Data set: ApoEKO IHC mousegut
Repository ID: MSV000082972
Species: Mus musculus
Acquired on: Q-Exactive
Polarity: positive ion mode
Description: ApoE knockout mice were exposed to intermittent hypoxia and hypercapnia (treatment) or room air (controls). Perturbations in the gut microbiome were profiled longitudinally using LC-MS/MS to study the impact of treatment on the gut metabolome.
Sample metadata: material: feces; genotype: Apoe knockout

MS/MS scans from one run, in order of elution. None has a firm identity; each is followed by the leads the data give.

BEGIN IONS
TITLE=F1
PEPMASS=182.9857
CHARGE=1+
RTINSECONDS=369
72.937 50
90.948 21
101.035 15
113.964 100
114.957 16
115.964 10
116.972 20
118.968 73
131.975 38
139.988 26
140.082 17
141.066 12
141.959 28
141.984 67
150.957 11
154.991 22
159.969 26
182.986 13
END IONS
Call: Likely inorganic or metal-containing ion. (p = 0.80)

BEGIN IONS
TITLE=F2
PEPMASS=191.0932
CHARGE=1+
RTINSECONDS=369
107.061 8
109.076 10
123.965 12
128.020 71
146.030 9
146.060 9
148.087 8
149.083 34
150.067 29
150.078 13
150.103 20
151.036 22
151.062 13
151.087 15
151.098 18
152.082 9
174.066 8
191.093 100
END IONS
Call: Best ion formula, uncertain: C9H11N4O+. A better scan would help confirm this.

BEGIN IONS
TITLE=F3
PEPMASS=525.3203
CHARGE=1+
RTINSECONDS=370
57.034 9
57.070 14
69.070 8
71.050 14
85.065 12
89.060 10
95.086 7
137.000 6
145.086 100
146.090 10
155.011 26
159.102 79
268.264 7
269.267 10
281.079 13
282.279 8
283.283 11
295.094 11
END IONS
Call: Best ion formula, uncertain: C25H50O9P+.
Assigned peaks: 295.094 C11H20O7P+ | 281.079 C10H18O7P+ | 159.102 C8H15O3+ | 155.011 C3H8O5P+ | 145.086 C7H13O3+ | 137.000 C3H6O4P+ | 95.086 C7H11+ | 89.060 C4H9O2+ | 85.065 C5H9O+ | 71.050 C4H7O+ | 69.070 C5H9+ | 57.070 C4H9+ | 57.034 C3H5O+

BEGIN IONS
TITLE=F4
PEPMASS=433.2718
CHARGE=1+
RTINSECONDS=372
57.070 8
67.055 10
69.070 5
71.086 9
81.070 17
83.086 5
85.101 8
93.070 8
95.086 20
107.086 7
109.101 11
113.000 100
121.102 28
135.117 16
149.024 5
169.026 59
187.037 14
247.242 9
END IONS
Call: Likely formula C22H41O6P ([M+H]+, ion C22H42O6P+). (p = 0.85).
Possible structures (probability): CCCCCCCCC=CCCCCCCCC(=O)OCC1COP(=O)(OC)O1 as [M+H]+ (0.26) | CCCCCC=CCC=CCCCCCCC=COCC(O)COP(=O)(O)OC as [M+H]+ (in silico) (0.09) | CCCCCCCCC=CCCCCCCCC(=O)OCC(O)COP(=O)(O)OC as [M+H-H2O]+ (0.03) | none of these (0.62)
Assigned peaks: 247.242 C18H31+ | 187.037 C4H12O6P+ | 169.026 C4H10O5P+ | 149.024 C8H5O3+ | 135.117 C10H15+ | 121.102 C9H13+ | 113.000 CH6O4P+ | 109.101 C8H13+ | 107.086 C8H11+ | 95.086 C7H11+ | 93.070 C7H9+ | 85.101 C6H13+ | 83.086 C6H11+ | 81.070 C6H9+ | 71.086 C5H11+ | 69.070 C5H9+ | 67.055 C5H7+ | 57.070 C4H9+

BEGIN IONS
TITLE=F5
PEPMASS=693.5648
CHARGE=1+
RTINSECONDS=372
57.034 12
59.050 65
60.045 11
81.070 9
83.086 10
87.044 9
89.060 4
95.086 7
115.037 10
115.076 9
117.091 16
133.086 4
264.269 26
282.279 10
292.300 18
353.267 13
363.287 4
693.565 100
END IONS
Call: Best ion formula, uncertain: C40H78NaO7+. (p = 0.78).
Assigned peaks: 693.565 C40H78NaO7+ precursor | 363.287 C21H40NaO3+ | 353.267 C19H38NaO4+ | 117.091 C6H13O2+ | 115.076 C6H11O2+ | 115.037 C3H8NaO3+ | 95.086 C7H11+ | 87.044 C4H7O2+ | 83.086 C6H11+ | 81.070 C6H9+ | 59.050 C3H7O+ | 57.034 C3H5O+

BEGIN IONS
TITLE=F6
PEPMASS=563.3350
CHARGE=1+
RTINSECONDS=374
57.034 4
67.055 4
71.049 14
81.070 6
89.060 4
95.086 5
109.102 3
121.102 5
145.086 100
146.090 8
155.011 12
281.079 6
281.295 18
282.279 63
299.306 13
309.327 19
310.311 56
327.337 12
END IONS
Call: Best ion formula, uncertain: C28H52O9P+. Another ion of the same compound would help confirm this.

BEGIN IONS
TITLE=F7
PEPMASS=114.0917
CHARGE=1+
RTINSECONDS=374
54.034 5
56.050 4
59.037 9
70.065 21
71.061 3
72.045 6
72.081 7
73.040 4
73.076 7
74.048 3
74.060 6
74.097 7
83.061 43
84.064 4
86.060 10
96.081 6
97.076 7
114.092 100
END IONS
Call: Likely formula C6H11NO ([M+H]+, ion C6H12NO+). (p = 0.76).
Possible structures for C6H11NO [M+H]+ (probability): Caprolactam, OC1=NCCCCC1 (0.48) | 3-iminohexan-2-one, CCCC(=N)C(C)=O (0.06) | none of these (0.46)
Assigned peaks: 114.092 C6H12NO+ precursor | 96.081 C6H10N+ (H2O lost) | 86.060 C4H8NO+ (C2H4 lost) | 74.060 C3H8NO+ (C3H4 lost) | 72.081 C4H10N+ (C2H2O lost) | 72.045 C3H6NO+ (C3H6 lost) | 70.065 C4H8N+ (C2H4O lost) | 56.050 C3H6N+ (C3H6O lost) | 54.034 C3H4N+ (C3H8O lost)

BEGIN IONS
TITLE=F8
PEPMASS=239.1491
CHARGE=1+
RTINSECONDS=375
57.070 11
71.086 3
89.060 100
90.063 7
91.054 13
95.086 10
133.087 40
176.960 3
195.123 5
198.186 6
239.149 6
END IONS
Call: Likely pentaethylene glycol, OCCOCCOCCOCCOCCO (C10H22O6, [M+H]+). (p = 0.85).
Possible structures for C10H22O6 [M+H]+ (probability): pentaethylene glycol, OCCOCCOCCOCCOCCO (0.85) | none of these (0.15)
Assigned peaks: 239.149 C10H23O6+ precursor | 195.123 C8H19O5+ (C2H4O lost) | 133.087 C6H13O3+ from *CCOCCOCCO | 95.086 C7H11+ | 91.054 C7H7+ | 89.060 C4H9O2+ from *CCOCCO | 57.070 C4H9+

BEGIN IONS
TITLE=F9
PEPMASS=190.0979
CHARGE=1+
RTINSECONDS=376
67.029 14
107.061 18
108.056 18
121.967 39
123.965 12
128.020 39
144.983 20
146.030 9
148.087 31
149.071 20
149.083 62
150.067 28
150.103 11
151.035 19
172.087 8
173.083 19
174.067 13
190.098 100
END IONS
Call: Best ion formula, uncertain: C10H12N3O+. This spectrum alone may not be enough to confirm it.

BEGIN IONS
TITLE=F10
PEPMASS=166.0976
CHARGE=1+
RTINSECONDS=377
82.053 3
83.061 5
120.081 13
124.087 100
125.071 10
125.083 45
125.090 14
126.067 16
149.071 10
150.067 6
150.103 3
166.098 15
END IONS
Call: Likely formula C8H11N3O ([M+H]+, ion C8H12N3O+). (p = 0.87).
Possible structures for C8H11N3O [M+H]+ (probability): N-(2,5-dimethylpyrimidin-4-yl)acetamide, CC(=O)Nc1nc(C)ncc1C (in silico) (0.09) | CC(=O)Nc1cnc(C)nc1C (in silico) (0.04) | CC(=O)Nc1nc(C)cnc1C (in silico) (0.04) | none of these (0.83)
Assigned peaks: 166.098 C8H12N3O+ precursor | 150.067 C7H8N3O+ (CH4 lost) | 149.071 C8H9N2O+ (NH3 lost) | 126.067 C5H8N3O+ (C3H4 lost) | 125.071 C6H9N2O+ (C2H3N lost) | 124.087 C6H10N3+ (C2H2O lost) | 83.061 C4H7N2+ (C4H5NO lost)

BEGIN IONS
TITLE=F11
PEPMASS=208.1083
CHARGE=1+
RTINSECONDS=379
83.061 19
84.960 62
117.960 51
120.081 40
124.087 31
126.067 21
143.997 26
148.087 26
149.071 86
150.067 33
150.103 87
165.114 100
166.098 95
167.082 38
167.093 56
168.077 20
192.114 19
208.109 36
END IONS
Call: Best ion formula, uncertain: C10H14N3O2+. This spectrum alone may not be enough to confirm it. (p = 0.83).
Assigned peaks: 208.109 C10H14N3O2+ precursor | 168.077 C7H10N3O2+ (C3H4 lost) | 167.082 C8H11N2O2+ (C2H3N lost) | 166.098 C8H12N3O+ (C2H2O lost) | 150.103 C8H12N3+ (C2H2O2 lost) | 150.067 C7H8N3O+ (C3H6O lost) | 149.071 C8H9N2O+ (C2H5NO lost) | 148.087 C8H10N3+ (C2H4O2 lost) | 126.067 C5H8N3O+ (C5H6O lost) | 124.087 C6H10N3+ (C4H4O2 lost) | 120.081 C8H10N+ (C2H4N2O2 lost) | 83.061 C4H7N2+

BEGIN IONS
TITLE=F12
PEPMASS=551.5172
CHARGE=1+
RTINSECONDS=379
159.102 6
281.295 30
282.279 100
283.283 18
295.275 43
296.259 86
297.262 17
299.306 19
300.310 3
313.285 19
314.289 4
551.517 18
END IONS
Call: Best ion formula, uncertain: C34H67N2O3+. (p = 0.84).
Assigned peaks: 551.517 C34H67N2O3+ precursor | 313.285 C18H37N2O2+ | 299.306 C18H39N2O+ | 296.259 C18H34NO2+ | 295.275 C18H35N2O+ | 282.279 C18H36NO+ | 281.295 C18H37N2+ | 159.102 C8H15O3+

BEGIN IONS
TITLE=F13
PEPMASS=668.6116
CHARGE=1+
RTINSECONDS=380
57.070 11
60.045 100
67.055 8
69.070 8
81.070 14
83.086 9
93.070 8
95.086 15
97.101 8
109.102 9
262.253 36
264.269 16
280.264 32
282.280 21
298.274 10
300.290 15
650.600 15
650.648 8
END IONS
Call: Losses from the precursor: H2O to 650.600. By mass alone: 109.102 C8H13+, 97.101 C7H13+, 95.086 C7H11+, 93.070 C7H9+, 83.086 C6H11+, 81.070 C6H9+, 69.070 C5H9+, 67.055 C5H7+, 60.045 C2H6NO+, 57.070 C4H9+. Formula candidates: C41H83NO3P+ 0.24.

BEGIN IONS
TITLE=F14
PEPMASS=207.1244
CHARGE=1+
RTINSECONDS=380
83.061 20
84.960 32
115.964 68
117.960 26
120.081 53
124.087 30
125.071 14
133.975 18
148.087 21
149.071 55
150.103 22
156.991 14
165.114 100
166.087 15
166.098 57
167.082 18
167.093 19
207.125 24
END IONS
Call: Ion formula C10H15N4O+; adduct and structure open. A better scan would help confirm this. (p = 0.97).
Assigned peaks: 207.125 C10H15N4O+ precursor | 167.093 C7H11N4O+ (C3H4 lost) | 166.098 C8H12N3O+ (C2H3N lost) | 165.114 C8H13N4+ (C2H2O lost) | 150.103 C8H12N3+ (C2H3NO lost) | 149.071 C8H9N2O+ (C2H6N2 lost) | 148.087 C8H10N3+ (C2H5NO lost) | 125.071 C6H9N2O+ (C4H6N2 lost) | 124.087 C6H10N3+ (C4H5NO lost) | 120.081 C8H10N+ (C2H5N3O lost) | 83.061 C4H7N2+

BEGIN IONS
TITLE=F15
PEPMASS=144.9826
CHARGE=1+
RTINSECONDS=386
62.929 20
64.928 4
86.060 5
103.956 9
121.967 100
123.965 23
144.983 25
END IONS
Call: Likely inorganic or metal-containing ion. (p = 0.80)

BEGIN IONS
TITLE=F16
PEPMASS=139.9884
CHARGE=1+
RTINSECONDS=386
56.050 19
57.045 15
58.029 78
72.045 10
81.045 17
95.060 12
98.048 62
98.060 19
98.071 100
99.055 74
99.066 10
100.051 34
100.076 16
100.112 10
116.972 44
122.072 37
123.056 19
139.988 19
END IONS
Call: No annotation.

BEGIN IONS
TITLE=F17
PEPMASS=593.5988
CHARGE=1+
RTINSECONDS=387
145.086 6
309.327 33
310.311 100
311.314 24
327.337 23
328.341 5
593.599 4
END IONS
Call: [M+H]+ of C38H76N2O2; probably CCCCCCCCCCCCCCCCCC(=O)NCCNC(=O)CCCCCCCCCCCCCCCCC or a near isomer. (p = 0.75).
Possible structures for C38H76N2O2 [M+H]+ (probability): CCCCCCCCCCCCCCCCCC(=O)NCCNC(=O)CCCCCCCCCCCCCCCCC (0.75) | none of these (0.25)
Assigned peaks: 593.599 C38H77N2O2+ precursor | 327.337 C20H43N2O+ | 310.311 C20H40NO+ | 309.327 C20H41N2+

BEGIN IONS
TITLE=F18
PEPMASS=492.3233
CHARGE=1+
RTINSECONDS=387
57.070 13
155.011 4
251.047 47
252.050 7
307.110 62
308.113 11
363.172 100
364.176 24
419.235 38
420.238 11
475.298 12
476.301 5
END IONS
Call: [M+NH4]+ of C28H43O4P; best candidate, uncertain: bis(2,4-ditert-butylphenyl) hydrogen phosphate, CC(C)(C)c1ccc(OP(=O)(O)Oc2ccc(C(C)(C)C)cc2C(C)(C)C)c(C(C)(C)C)c1. (p = 0.64).
Possible structures for C28H43O4P [M+NH4]+ (probability): bis(2,4-ditert-butylphenyl) hydrogen phosphate, CC(C)(C)c1ccc(OP(=O)(O)Oc2ccc(C(C)(C)C)cc2C(C)(C)C)c(C(C)(C)C)c1 (0.64) | bis(2,6-ditert-butylphenyl) hydrogen phosphate, CC(C)(C)c1cccc(C(C)(C)C)c1OP(=O)(O)Oc1c(C(C)(C)C)cccc1C(C)(C)C (0.04) | bis(3,5-ditert-butylphenyl) hydrogen phosphate, CC(C)(C)c1cc(OP(=O)(O)Oc2cc(C(C)(C)C)cc(C(C)(C)C)c2)cc(C(C)(C)C)c1 (0.03) | none of these (0.29)
Assigned peaks: 475.298 C28H44O4P+ (NH3 lost) | 419.235 C24H36O4P+ (C4H11N lost) | 363.172 C20H28O4P+ | 307.110 C16H20O4P+ | 251.047 C12H12O4P+ | 57.070 C4H9+

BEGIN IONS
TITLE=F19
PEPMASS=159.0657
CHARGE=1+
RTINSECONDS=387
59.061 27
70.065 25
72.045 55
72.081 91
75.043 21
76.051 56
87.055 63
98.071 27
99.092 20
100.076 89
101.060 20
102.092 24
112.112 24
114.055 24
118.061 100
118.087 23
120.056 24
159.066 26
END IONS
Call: By mass alone: 120.056 C6H6N3+, 114.055 C5H8NO2+, 101.060 C5H9O2+, 98.071 C4H8N3+, 87.055 C3H7N2O+.

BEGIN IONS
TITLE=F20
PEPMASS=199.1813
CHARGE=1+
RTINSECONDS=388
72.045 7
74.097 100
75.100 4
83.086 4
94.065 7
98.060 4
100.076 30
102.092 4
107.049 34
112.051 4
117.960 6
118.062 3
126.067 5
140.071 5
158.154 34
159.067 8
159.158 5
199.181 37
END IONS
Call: Best ion formula, uncertain: C11H23N2O+. Class: Organic carbonic acids and derivatives. (p = 0.87).
Assigned peaks: 199.181 C11H23N2O+ precursor | 158.154 C9H20NO+ (C2H3N lost) | 107.049 C7H7O+ (C4H16N2 lost) | 100.076 C5H10NO+ (C6H13N lost) | 94.065 C6H8N+ | 74.097 C4H12N+ | 72.045 C3H6NO+

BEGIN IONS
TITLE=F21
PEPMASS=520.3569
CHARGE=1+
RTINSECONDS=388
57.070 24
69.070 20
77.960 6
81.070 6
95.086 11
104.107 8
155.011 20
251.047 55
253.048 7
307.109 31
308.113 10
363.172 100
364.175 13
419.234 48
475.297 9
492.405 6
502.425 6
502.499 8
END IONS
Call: By mass alone: 104.107 C5H14NO+, 95.086 C7H11+, 81.070 C6H9+, 69.070 C5H9+, 57.070 C4H9+.

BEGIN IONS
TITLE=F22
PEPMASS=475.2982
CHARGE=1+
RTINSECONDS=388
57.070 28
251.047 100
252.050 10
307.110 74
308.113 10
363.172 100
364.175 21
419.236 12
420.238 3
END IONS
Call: Likely formula C28H43O4P ([M+H]+, ion C28H44O4P+). (p = 0.89).
Possible structures for C28H43O4P [M+H]+ (probability): bis(2,4-ditert-butylphenyl) hydrogen phosphate, CC(C)(C)c1ccc(OP(=O)(O)Oc2ccc(C(C)(C)C)cc2C(C)(C)C)c(C(C)(C)C)c1 (0.30) | bis(2,6-ditert-butylphenyl) hydrogen phosphate, CC(C)(C)c1cccc(C(C)(C)C)c1OP(=O)(O)Oc1c(C(C)(C)C)cccc1C(C)(C)C (0.07) | CC(C)(C)CC(C)(C)c1ccc(OP(=O)(O)Oc2ccc(C(C)(C)CC(C)(C)C)cc2)cc1 (0.04) | bis(3,5-ditert-butylphenyl) hydrogen phosphate, CC(C)(C)c1cc(OP(=O)(O)Oc2cc(C(C)(C)C)cc(C(C)(C)C)c2)cc(C(C)(C)C)c1 (0.03) | none of these (0.56)
Assigned peaks: 419.236 C24H36O4P+ (C4H8 lost) | 363.172 C20H28O4P+ | 307.110 C16H20O4P+ | 251.047 C12H12O4P+ | 57.070 C4H9+

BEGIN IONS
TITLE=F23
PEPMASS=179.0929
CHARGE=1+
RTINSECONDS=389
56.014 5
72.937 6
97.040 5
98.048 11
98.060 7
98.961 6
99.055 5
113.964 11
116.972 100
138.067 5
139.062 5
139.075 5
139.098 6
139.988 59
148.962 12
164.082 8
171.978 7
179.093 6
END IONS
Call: Best ion formula, uncertain: C8H11N4O+. Another ion of the same compound would help confirm this. Some main peaks are unassigned, so the spectrum may be mixed.

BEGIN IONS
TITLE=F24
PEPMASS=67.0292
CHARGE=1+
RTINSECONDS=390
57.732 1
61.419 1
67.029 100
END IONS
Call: Best ion formula, uncertain: C3H3N2+. May be an in-source fragment.

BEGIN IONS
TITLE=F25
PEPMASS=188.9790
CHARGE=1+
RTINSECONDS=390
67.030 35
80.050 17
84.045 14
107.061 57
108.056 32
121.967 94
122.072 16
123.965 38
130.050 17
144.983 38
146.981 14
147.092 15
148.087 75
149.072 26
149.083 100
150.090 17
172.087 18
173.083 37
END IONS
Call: No annotation.
